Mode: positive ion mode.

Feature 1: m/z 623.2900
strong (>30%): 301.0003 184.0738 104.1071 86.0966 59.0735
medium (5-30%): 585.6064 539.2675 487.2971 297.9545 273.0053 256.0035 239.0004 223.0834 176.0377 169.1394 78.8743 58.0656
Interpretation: By mass alone: 104.1071 C5H14NO+, 86.0966 C5H12N+, 58.0656 C3H8N+. It comes off at 6.8 min.

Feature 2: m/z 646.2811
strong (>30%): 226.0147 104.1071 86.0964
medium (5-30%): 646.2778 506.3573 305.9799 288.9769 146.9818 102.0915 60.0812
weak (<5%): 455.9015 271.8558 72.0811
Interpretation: By mass alone: 104.1071 C5H14NO+, 102.0915 C5H12NO+, 86.0964 C5H12N+, 60.0812 C3H10N+. It comes off at 6.8 min.

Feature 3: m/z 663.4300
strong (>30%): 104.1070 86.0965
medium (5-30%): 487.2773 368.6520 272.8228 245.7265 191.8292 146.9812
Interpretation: Ion formula probably C31H65N2NaO9P+. This ion alone may not settle the call. It comes off at 6.9 min.
Peak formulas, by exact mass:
86.0965 = C5H12N+
104.1070 = C5H14NO+
487.2773 = C20H44N2O9P+

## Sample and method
Organism or sample type: Mus musculus
Instrument: Q Exactive
Sample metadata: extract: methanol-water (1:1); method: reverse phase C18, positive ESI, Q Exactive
Dataset: ABX 3D Mouse Plates 1-16
Repository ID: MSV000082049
